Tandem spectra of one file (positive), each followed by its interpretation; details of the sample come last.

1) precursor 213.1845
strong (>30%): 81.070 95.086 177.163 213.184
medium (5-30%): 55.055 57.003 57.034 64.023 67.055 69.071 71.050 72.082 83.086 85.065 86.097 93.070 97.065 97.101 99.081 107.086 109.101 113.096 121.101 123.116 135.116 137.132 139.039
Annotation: Neutral losses: 2 H2O to 177.163. Fragments with one fitting formula: 137.132 C10H17+, 123.116 C9H15+, 113.096 C7H13O+, 109.101 C8H13+, 99.081 C6H11O+, 97.101 C7H13+, 97.065 C6H9O+, 95.086 C7H11+, 85.065 C5H9O+, 83.086 C6H11+, 81.070 C6H9+, 71.050 C4H7O+, 69.071 C5H9+, 67.055 C5H7+, 57.034 C3H5O+, 55.055 C4H7+. No confident formula. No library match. Observed at 65.7 min.

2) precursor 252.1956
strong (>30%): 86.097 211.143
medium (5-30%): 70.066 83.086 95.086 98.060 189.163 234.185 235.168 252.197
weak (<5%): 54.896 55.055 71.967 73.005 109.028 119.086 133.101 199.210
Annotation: Ion formula C15H26NO2+; adduct and structure open. Much of the strong signal is not assigned to this ion. Observed at 65.7 min.

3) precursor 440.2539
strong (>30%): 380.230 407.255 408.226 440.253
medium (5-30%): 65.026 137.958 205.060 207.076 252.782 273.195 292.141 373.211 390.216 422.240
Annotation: C25H34N3O4+; most likely C25H33N3O4 as [M+H]+. No structure assigned. Estimated probability 0.72. Observed at 65.7 min.
Peak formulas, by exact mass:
65.026: C4H3N+•
205.060: C10H9N2O3+
207.076: C10H11N2O3+
273.195: C17H25N2O+ (loss of C8H9NO3)
292.141: C15H20N2O4+•
373.211: C21H29N2O4+ (loss of C4H5N)
380.230: C23H30N3O2+ (loss of C2H4O2)
390.216: C24H28N3O2+ (loss of CH6O2)
408.226: C24H30N3O3+ (loss of CH4O)
422.240: C25H32N3O3+ (loss of H2O)
440.253: precursor

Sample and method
Species: Streptomyces coelicolor
Acquired on: Diones UltiMate 3000
Preparation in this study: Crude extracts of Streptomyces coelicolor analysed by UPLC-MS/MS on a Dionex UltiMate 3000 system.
Data set: Streptomyces data August 2019
Keywords: Streptomyces
Accession: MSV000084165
